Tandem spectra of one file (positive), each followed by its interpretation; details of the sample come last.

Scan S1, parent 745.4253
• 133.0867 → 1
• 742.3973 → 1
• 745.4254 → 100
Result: [M+Na]+ of C32H66O17; probably HO-PEG16-OH, OCCOCCOCCOCCOCCOCCOCCOCCOCCOCCOCCOCCOCCOCCOCCOCCO or a near isomer. This ion alone may not settle the call. Confidence 0.74. Elutes at 4.1 min.
Assigned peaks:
  745.4254 precursor
  133.0867 C6H13O3+

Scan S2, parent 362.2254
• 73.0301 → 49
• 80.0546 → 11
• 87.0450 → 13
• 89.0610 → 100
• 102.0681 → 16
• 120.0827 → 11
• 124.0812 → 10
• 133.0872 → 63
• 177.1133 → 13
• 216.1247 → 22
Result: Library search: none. Formula: undetermined. Small ions: 89.0610 C4H9O2+, 87.0450 C4H7O2+, 73.0301 C3H5O2+. Elutes at 4.1 min.

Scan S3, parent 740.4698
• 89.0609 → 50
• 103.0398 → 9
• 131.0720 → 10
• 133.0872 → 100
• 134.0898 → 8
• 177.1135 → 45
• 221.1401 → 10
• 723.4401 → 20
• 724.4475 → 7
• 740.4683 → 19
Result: Tentatively HO-PEG16-OH, OCCOCCOCCOCCOCCOCCOCCOCCOCCOCCOCCOCCOCCOCCOCCOCCO (C32H66O17, [M+NH4]+). Class: Organooxygen compounds. Confidence 0.68. Elutes at 4.1 min.
Candidates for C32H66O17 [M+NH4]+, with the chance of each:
  HO-PEG16-OH, OCCOCCOCCOCCOCCOCCOCCOCCOCCOCCOCCOCCOCCOCCOCCOCCO: 68%
  not listed: 32%
Assigned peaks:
  740.4683 precursor
  723.4401 C32H67O17+ (loss of NH3)
  221.1401 C10H21O5+
  177.1135 C8H17O4+
  133.0872 C6H13O3+
  131.0720 C6H11O3+
  103.0398 C4H7O3+
  89.0609 C4H9O2+

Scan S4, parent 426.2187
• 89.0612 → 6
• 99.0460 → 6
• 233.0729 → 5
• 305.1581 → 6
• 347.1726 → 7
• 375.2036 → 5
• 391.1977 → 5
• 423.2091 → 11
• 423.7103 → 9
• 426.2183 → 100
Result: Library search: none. Formula: undetermined. Small ions: 89.0612 C4H9O2+. Elutes at 4.1 min.

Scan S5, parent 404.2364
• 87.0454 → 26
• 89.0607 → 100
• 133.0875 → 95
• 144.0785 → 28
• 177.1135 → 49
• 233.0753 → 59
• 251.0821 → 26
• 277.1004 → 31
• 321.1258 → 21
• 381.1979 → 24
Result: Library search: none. Formula: undetermined. Small ions: 89.0607 C4H9O2+, 87.0454 C4H7O2+. Elutes at 4.1 min.

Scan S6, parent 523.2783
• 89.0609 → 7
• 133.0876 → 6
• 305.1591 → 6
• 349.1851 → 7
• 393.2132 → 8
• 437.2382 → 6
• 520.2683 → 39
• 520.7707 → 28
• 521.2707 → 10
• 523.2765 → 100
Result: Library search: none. Formula: undetermined. Small ions: 89.0609 C4H9O2+. Elutes at 4.1 min.

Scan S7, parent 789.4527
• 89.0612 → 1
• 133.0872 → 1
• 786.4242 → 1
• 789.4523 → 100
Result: Ion formula probably C34H70NaO18+. This scan alone may not settle the call. Confidence 0.82. Elutes at 4.2 min.
Assigned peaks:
  789.4523 precursor
  133.0872 C6H13O3+
  89.0612 C4H9O2+

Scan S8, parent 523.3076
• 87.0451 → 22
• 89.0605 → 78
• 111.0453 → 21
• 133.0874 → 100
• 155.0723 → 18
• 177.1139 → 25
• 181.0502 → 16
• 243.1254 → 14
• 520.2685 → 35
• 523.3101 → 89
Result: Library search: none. Formula: undetermined. Small ions: 89.0605 C4H9O2+, 87.0451 C4H7O2+. Elutes at 4.2 min.

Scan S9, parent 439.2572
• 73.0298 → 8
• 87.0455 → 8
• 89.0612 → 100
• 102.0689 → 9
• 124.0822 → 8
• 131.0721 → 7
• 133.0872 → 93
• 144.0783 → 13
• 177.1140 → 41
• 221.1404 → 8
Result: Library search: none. Formula: undetermined. Small ions: 89.0612 C4H9O2+, 87.0455 C4H7O2+, 73.0298 C3H5O2+. Elutes at 4.3 min.

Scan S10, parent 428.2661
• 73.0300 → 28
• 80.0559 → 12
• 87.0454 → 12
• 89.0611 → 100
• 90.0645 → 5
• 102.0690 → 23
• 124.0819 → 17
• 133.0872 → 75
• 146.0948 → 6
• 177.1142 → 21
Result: Ion formula probably C22H38NO7+. The call may need more than this one scan. Confidence 0.52. Elutes at 4.3 min.
Assigned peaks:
  133.0872 C6H13O3+
  89.0611 C4H9O2+
  87.0454 C4H7O2+
  73.0300 C3H5O2+

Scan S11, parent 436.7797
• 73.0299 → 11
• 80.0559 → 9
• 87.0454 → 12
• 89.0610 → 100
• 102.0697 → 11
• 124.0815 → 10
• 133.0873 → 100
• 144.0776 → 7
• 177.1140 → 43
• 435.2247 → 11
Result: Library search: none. Formula: undetermined. Small ions: 89.0610 C4H9O2+, 87.0454 C4H7O2+, 73.0299 C3H5O2+. Elutes at 4.3 min.

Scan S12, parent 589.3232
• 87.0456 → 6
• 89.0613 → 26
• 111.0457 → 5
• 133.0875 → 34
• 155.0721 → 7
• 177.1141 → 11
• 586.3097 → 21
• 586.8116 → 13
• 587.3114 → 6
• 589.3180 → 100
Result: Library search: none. Formula: undetermined. Small ions: 111.0457 C6H7O2+, 89.0613 C4H9O2+, 87.0456 C4H7O2+. Elutes at 4.3 min.

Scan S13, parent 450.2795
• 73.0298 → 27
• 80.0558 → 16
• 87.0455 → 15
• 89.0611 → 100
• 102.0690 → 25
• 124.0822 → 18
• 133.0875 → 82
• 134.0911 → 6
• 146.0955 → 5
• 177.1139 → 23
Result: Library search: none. Formula: undetermined. Small ions: 89.0611 C4H9O2+, 87.0455 C4H7O2+, 73.0298 C3H5O2+. Elutes at 4.3 min.

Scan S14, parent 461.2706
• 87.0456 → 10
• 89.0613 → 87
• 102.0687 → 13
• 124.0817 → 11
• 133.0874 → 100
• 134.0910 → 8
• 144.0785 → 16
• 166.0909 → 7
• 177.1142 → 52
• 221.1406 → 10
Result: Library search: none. Formula: undetermined. Small ions: 89.0613 C4H9O2+, 87.0456 C4H7O2+. Elutes at 4.3 min.

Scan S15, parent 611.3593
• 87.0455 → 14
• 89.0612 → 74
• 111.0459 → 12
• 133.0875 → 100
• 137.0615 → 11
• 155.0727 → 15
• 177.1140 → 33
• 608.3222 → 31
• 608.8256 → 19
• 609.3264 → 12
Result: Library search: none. Tentative formulas, best first: C36H51O8+, score 0.16. Small ions: 111.0459 C6H7O2+, 89.0612 C4H9O2+, 87.0455 C4H7O2+. Elutes at 4.3 min.

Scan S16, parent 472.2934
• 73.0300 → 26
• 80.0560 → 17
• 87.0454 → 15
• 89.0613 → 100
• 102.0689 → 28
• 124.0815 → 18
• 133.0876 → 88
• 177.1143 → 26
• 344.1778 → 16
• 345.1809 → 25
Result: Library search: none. Formula: undetermined. Small ions: 89.0613 C4H9O2+, 87.0454 C4H7O2+, 73.0300 C3H5O2+. Elutes at 4.4 min.

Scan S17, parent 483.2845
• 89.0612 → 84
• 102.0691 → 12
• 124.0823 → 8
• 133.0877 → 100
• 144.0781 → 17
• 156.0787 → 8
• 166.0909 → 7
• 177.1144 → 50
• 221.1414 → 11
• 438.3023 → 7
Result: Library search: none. Formula: undetermined. Small ions: 89.0612 C4H9O2+. Elutes at 4.4 min.

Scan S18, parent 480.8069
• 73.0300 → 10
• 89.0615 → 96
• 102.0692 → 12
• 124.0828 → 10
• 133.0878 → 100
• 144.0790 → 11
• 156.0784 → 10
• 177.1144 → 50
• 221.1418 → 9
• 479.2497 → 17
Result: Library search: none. Formula: undetermined. Small ions: 89.0615 C4H9O2+, 73.0300 C3H5O2+. Elutes at 4.4 min.

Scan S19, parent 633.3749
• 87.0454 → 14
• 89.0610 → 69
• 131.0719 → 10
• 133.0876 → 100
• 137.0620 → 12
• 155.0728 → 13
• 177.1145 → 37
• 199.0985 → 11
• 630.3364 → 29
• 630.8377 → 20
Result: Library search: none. Formula: undetermined. Small ions: 89.0610 C4H9O2+, 87.0454 C4H7O2+. Elutes at 4.4 min.

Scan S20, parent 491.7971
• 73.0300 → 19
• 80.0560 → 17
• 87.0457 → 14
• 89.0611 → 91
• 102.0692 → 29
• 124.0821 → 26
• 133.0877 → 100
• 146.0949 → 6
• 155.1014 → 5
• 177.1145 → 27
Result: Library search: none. Formula: undetermined. Small ions: 89.0611 C4H9O2+, 87.0457 C4H7O2+, 73.0300 C3H5O2+. Elutes at 4.4 min.

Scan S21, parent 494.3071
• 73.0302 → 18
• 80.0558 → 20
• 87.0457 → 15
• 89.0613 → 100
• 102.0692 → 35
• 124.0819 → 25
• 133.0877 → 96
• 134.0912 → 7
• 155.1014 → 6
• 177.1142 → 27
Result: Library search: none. Formula: undetermined. Small ions: 89.0613 C4H9O2+, 87.0457 C4H7O2+, 73.0302 C3H5O2+. Elutes at 4.4 min.

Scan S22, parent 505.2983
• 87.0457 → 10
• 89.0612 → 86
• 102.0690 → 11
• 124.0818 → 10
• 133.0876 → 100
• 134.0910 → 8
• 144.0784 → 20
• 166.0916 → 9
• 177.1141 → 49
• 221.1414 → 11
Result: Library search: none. Formula: undetermined. Small ions: 89.0612 C4H9O2+, 87.0457 C4H7O2+. Elutes at 4.4 min.

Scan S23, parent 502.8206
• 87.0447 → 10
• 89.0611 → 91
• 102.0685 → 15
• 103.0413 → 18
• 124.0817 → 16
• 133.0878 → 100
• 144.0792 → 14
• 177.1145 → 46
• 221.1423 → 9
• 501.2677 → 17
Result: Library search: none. Formula: undetermined. Small ions: 89.0611 C4H9O2+, 87.0447 C4H7O2+. Elutes at 4.4 min.

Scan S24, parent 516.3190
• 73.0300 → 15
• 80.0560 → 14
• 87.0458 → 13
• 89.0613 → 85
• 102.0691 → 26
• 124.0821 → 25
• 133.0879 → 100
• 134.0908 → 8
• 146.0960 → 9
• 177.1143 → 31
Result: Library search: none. Formula: undetermined. Small ions: 89.0613 C4H9O2+, 87.0458 C4H7O2+, 73.0300 C3H5O2+. Elutes at 4.4 min.

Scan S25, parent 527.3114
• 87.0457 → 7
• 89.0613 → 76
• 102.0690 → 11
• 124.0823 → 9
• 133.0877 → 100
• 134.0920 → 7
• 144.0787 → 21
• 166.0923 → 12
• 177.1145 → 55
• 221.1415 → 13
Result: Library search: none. Formula: undetermined. Small ions: 89.0613 C4H9O2+, 87.0457 C4H7O2+. Elutes at 4.4 min.

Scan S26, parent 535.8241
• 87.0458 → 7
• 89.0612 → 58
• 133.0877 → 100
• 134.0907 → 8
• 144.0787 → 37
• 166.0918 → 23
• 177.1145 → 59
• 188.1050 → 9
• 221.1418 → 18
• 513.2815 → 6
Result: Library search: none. Formula: undetermined. Small ions: 89.0612 C4H9O2+, 87.0458 C4H7O2+. Elutes at 4.5 min.

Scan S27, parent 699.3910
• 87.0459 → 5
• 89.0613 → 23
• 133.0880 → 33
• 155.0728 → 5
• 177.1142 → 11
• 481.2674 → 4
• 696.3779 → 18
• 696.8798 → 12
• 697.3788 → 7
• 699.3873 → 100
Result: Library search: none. Formula: undetermined. Small ions: 89.0613 C4H9O2+, 87.0459 C4H7O2+. Elutes at 4.5 min.

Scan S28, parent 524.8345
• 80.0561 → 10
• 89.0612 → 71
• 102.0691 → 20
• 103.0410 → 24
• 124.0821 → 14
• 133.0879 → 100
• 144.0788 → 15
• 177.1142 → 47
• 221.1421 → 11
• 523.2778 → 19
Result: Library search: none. Formula: undetermined. Small ions: 89.0612 C4H9O2+. Elutes at 4.5 min.

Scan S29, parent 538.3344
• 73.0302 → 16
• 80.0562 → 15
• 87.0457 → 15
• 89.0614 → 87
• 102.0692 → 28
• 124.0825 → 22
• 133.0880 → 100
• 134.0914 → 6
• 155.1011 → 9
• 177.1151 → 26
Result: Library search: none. Formula: undetermined. Small ions: 89.0614 C4H9O2+, 87.0457 C4H7O2+, 73.0302 C3H5O2+. Elutes at 4.5 min.

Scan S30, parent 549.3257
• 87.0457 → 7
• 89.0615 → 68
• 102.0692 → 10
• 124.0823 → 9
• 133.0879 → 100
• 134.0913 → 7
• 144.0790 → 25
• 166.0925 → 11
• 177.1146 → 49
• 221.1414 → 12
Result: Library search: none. Formula: undetermined. Small ions: 89.0615 C4H9O2+, 87.0457 C4H7O2+. Elutes at 4.5 min.

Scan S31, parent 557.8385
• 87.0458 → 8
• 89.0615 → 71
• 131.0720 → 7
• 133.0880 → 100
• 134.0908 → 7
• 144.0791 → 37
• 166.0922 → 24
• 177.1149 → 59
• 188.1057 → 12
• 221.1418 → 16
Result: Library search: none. Formula: undetermined. Small ions: 89.0615 C4H9O2+, 87.0458 C4H7O2+. Elutes at 4.5 min.

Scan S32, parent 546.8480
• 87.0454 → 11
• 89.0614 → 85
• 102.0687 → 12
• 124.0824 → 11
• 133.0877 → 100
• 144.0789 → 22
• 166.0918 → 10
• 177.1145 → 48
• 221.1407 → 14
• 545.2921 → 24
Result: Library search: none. Formula: undetermined. Small ions: 89.0614 C4H9O2+, 87.0454 C4H7O2+. Elutes at 4.5 min.

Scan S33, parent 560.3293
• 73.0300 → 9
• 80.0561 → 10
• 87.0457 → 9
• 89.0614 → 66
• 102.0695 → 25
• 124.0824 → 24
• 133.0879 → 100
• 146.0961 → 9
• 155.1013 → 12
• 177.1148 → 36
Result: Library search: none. Formula: undetermined. Small ions: 89.0614 C4H9O2+, 87.0457 C4H7O2+, 73.0300 C3H5O2+. Elutes at 4.5 min.

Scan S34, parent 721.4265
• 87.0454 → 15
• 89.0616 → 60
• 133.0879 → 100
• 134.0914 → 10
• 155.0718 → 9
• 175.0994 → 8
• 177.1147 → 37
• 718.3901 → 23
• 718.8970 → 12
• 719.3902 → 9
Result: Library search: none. Formula: undetermined. Small ions: 89.0616 C4H9O2+, 87.0454 C4H7O2+. Elutes at 4.5 min.

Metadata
Source: Homo sapiens
Acquired on: maXis
Sample metadata: extract: 90% ethanol, resuspended in 50% methanol; method: C18 RP-UHPLC, positive ESI, Bruker maXis Impact HD; material: feces (swab extract)
Dataset: feeding study
Keywords: human, fecal, swab wash test
Accession: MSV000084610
